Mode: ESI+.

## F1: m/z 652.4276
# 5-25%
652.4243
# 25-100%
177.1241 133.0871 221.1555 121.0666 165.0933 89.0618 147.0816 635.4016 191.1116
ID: Ion C32H62NO12+, likely [M+NH4]+ of C32H58O12; structure open. This scan alone may not settle the call. Estimated probability 0.73. Retention time: 337 s.
Structure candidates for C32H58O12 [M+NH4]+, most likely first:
  0.14 CC(C)(C)c1ccc(OCCOCCOCCOCCOCCOCCOCCOCCOCCOCCOCCO)cc1 (in silico)
  0.86 other
Assigned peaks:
  652.4243 C32H62NO12+ precursor
  635.4016 C32H59O12+ (NH3 lost)
  221.1555 C14H21O2+
  165.0933 C10H13O2+
  147.0816 C10H11O+
  133.0871 C6H13O3+
  121.0666 C8H9O+

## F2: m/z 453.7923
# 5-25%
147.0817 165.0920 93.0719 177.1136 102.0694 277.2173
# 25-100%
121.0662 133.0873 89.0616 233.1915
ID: Small ions: 93.0719 C7H9+, 89.0616 C4H9O2+. Often a marker: 89.0616 (polyethylene glycol unit); isomers are possible. Retention time: 393 s.

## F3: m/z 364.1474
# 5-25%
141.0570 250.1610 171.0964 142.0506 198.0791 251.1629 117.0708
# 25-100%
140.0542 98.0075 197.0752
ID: Small ions: 142.0506 C6H8NO3+, 117.0708 C9H9+. Retention time: 366 s.

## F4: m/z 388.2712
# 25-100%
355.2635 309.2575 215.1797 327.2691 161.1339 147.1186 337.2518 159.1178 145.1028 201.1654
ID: Small ions: 161.1339 C12H17+, 159.1178 C12H15+, 147.1186 C11H15+, 145.1028 C11H13+. Retention time: 328 s.

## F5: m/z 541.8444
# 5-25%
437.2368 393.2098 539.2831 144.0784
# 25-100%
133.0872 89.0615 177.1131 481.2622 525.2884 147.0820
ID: Small ions: 89.0615 C4H9O2+. Often a marker: 89.0615 (polyethylene glycol unit); isomers are possible. Retention time: 371 s.

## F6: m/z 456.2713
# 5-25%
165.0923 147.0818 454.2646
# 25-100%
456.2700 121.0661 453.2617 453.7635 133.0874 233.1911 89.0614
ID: Small ions: 89.0614 C4H9O2+. Often a marker: 89.0614 (polyethylene glycol unit); isomers are possible. Retention time: 393 s.

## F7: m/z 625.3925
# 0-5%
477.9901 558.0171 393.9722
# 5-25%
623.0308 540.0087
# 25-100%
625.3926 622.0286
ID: Tentative composition C32H58NaO10+. This ion alone may not settle the call. Retention time: 368 s.

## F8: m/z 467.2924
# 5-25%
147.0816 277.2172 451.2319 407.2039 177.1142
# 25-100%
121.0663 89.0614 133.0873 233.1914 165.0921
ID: Small ions: 121.0663 C8H9O+, 89.0614 C4H9O2+. Often a marker: 89.0614 (polyethylene glycol unit); isomers are possible. Retention time: 394 s.

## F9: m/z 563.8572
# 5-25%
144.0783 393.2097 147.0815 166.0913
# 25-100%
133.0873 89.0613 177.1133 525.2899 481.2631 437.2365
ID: Small ions: 89.0613 C4H9O2+. Often a marker: 89.0613 (polyethylene glycol unit); isomers are possible. Retention time: 373 s.

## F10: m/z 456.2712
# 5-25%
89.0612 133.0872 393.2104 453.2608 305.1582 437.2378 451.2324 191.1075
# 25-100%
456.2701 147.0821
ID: Small ions: 89.0612 C4H9O2+. Often a marker: 89.0612 (polyethylene glycol unit); isomers are possible. Retention time: 370 s.

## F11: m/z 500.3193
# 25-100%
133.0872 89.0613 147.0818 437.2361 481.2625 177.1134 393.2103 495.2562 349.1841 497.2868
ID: Small ions: 89.0613 C4H9O2+. Often a marker: 89.0613 (polyethylene glycol unit); isomers are possible. Retention time: 371 s.

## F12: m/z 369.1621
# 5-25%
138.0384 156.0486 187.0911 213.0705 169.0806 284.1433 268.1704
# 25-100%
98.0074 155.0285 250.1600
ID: No annotation. Retention time: 318 s.

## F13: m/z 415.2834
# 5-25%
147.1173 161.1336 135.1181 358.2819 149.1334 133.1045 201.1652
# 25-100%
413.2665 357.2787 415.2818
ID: The ion is C24H40NaO4+. Class: Steroids and steroid derivatives. Estimated probability 1.00. Retention time: 336 s.
Assigned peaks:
  415.2818 C24H40NaO4+ precursor
  357.2787 C22H38NaO2+ (C2H2O2 lost)
  201.1652 C15H21+
  161.1336 C12H17+
  149.1334 C11H17+
  147.1173 C11H15+
  135.1181 C10H15+

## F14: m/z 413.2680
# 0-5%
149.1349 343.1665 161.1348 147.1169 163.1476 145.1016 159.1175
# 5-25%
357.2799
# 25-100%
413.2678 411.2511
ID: Tentative composition C24H38NaO4+. This scan alone may not settle the call. Retention time: 340 s.

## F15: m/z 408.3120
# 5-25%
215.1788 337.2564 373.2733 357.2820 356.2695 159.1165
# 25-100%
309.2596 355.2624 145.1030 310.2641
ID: The ion is C24H42NO4+. This scan alone may not settle the call. Retention time: 339 s.

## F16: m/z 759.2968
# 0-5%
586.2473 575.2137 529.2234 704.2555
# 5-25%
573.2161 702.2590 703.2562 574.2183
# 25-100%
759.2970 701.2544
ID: Tentatively Hydroxy Ritonavir, CC(C)C(NC(=O)N(C)Cc1csc(C(C)(C)O)n1)C(=O)NC(Cc1ccccc1)CC(O)C(Cc1ccccc1)NC(=O)OCc1cncs1 (C37H48N6O6S2, [M+Na]+). Class: Carboxylic acids and derivatives. Estimated probability 0.57. Retention time: 319 s.
Structure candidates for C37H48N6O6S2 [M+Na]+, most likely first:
  0.57 Hydroxy Ritonavir, CC(C)C(NC(=O)N(C)Cc1csc(C(C)(C)O)n1)C(=O)NC(Cc1ccccc1)CC(O)C(Cc1ccccc1)NC(=O)OCc1cncs1
  0.43 other
Assigned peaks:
  759.2970 C37H48N6NaO6S2+ precursor
  701.2544 C35H42N4NaO6S2+ (C2H6N2 lost)

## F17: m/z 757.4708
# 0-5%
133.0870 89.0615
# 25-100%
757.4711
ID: Ion C38H70NaO13+, likely [M+Na]+ of C38H70O13; structure open. This ion alone may not settle the call. Estimated probability 0.83. Retention time: 369 s.
Assigned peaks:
  757.4711 C38H70NaO13+ precursor
  133.0870 C6H13O3+
  89.0615 C4H9O2+

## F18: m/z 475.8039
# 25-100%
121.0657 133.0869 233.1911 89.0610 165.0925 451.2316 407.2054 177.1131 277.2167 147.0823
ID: Small ions: 89.0610 C4H9O2+. Often a marker: 89.0610 (polyethylene glycol unit); isomers are possible. Retention time: 392 s.

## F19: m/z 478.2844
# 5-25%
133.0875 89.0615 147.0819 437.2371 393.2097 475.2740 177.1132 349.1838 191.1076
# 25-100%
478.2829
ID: Small ions: 89.0615 C4H9O2+. Often a marker: 89.0615 (polyethylene glycol unit); isomers are possible. Retention time: 370 s.

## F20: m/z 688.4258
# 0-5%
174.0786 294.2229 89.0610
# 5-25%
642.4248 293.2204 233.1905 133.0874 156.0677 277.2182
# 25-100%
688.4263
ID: Precursor loses CH2O2 to 642.4248. Small ions: 89.0610 C4H9O2+. Often a marker: 89.0610 (polyethylene glycol unit); isomers are possible. Retention time: 354 s.

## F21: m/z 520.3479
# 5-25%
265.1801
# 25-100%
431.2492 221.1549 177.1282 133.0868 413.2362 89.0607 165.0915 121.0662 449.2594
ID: Ion C26H50NO9+, likely [M+NH4]+ of C26H46O9; structure open. Estimated probability 0.78. Retention time: 334 s.
Structure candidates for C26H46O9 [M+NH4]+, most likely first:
  0.14 CC(C)(C)c1ccc(OCCOCCOCCOCCOCCOCCOCCOCCO)cc1 (in silico)
  0.86 other
Assigned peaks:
  265.1801 C16H25O3+
  221.1549 C14H21O2+
  177.1282 C12H17O+
  165.0915 C10H13O2+
  133.0868 C6H13O3+
  121.0662 C8H9O+
  89.0607 C4H9O2+

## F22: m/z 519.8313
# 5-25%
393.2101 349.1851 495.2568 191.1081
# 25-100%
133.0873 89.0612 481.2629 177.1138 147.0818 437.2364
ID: Small ions: 89.0612 C4H9O2+. Often a marker: 89.0612 (polyethylene glycol unit); isomers are possible. Retention time: 372 s.

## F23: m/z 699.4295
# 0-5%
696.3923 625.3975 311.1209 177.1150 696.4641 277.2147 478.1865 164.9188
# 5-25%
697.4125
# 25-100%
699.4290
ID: The ion is C35H64NaO12+. This ion alone may not settle the call. Retention time: 388 s.

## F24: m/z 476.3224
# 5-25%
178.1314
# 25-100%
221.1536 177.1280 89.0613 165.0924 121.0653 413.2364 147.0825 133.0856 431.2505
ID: Ion C24H46NO8+, likely [M+NH4]+ of C24H42O8; structure open. This scan alone may not settle the call. Estimated probability 0.90. Retention time: 332 s.
Structure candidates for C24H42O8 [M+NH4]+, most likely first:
  0.15 CC(C)(C)c1ccc(OCCOCCOCCOCCOCCOCCOCCO)cc1 (in silico)
  0.85 other
Assigned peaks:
  177.1280 C12H17O+
  165.0924 C10H13O2+
  147.0825 C10H11O+
  121.0653 C8H9O+
  89.0613 C4H9O2+

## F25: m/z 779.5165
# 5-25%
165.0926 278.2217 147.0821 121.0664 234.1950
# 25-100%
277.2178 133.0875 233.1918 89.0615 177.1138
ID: Tentative composition C40H75O14+. Estimated probability 0.74. Retention time: 395 s.
Assigned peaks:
  277.2178 C18H29O2+
  233.1918 C16H25O+
  177.1138 C8H17O4+
  165.0926 C10H13O2+
  147.0821 C10H11O+
  133.0875 C6H13O3+
  121.0664 C8H9O+
  89.0615 C4H9O2+

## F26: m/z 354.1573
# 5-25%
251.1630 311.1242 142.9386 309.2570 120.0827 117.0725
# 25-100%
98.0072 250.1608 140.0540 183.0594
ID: Small ions: 120.0827 C8H10N+. Often a marker: 120.0827 (phenylalanine immonium); isomers are possible. Retention time: 340 s.

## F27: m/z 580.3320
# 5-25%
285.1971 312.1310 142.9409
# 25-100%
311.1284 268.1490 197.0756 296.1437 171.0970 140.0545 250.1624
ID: [M+H]+ of C32H45N5O3S; a weak lead is CC(C)c1nc(CN(C)C(=O)NC(C(=O)NC(Cc2ccccc2)CC(O)C(N)Cc2ccccc2)C(C)C)cs1 or something close to it. Class: Carboxylic acids and derivatives. Estimated probability 0.52. Retention time: 363 s.
Structure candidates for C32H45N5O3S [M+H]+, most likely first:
  0.45 CC(C)c1nc(CN(C)C(=O)NC(C(=O)NC(Cc2ccccc2)CC(O)C(N)Cc2ccccc2)C(C)C)cs1
  0.55 other
Assigned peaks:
  311.1284 C17H17N3O3+•
  268.1490 C13H22N3OS+
  250.1624 C18H20N+
  197.0756 C9H13N2OS+
  171.0970 C8H15N2S+
  140.0545 C7H10NS+

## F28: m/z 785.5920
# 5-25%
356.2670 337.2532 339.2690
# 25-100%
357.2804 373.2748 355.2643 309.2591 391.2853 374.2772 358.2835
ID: Tentative composition C48H81O8+. Estimated probability 0.58. Retention time: 337 s.
Assigned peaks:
  391.2853 C24H39O4+
  373.2748 C24H37O3+
  357.2804 C24H37O2+
  355.2643 C24H35O2+
  339.2690 C24H35O+
  337.2532 C24H33O+
  309.2591 C23H33+

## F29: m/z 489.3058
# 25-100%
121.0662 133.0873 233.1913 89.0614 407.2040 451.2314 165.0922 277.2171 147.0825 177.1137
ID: Tentative composition C25H45O9+. This spectrum alone may not be enough to confirm it. Estimated probability 0.60. Retention time: 394 s.
Assigned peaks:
  277.2171 C18H29O2+
  233.1913 C16H25O+
  177.1137 C8H17O4+
  165.0922 C10H13O2+
  147.0825 C10H11O+
  133.0873 C6H13O3+
  121.0662 C8H9O+
  89.0614 C4H9O2+

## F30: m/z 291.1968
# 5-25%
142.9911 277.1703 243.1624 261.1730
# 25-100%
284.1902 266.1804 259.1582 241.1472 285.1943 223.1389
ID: No confident match or formula. Retention time: 379 s.

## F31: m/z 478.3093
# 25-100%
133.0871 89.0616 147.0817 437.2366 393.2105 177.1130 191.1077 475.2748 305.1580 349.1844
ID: Small ions: 89.0616 C4H9O2+. Often a marker: 89.0616 (polyethylene glycol unit); isomers are possible. Retention time: 371 s.

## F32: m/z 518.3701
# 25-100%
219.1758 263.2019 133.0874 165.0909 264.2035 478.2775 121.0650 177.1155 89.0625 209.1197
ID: Tentative composition C27H52NO8+. This scan alone may not settle the call. Retention time: 389 s.

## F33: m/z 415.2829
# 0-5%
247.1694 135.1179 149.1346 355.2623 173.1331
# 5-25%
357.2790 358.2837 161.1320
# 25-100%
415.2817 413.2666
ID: The ion is C24H40NaO4+. Retention time: 358 s.

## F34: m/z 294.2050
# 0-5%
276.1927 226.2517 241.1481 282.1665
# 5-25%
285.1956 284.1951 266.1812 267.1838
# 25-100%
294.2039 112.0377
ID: Likely N-Dodecanoyl-N-methylglycine, CCCCCCCCCCCC(=O)N(C)CC(=O)O or a close isomer (C15H29NO3, [M+Na]+). Estimated probability 0.84. Retention time: 375 s.
Structure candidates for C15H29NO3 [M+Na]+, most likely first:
  0.84 N-Dodecanoyl-N-methylglycine, CCCCCCCCCCCC(=O)N(C)CC(=O)O
  0.16 other
Assigned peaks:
  294.2039 C15H29NNaO3+ precursor
  112.0377 C3H7NNaO2+

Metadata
Organism or sample type: Homo sapiens
Instrument: maXis
Preparation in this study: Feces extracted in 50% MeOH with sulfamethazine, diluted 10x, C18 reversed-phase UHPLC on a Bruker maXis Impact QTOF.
This injection: method: C18 RP-UHPLC, Bruker maXis Impact; clinical group: HIV infection with opioid and methamphetamine addiction; extract: 50% methanol; material: feces; treatment: with buffer
Data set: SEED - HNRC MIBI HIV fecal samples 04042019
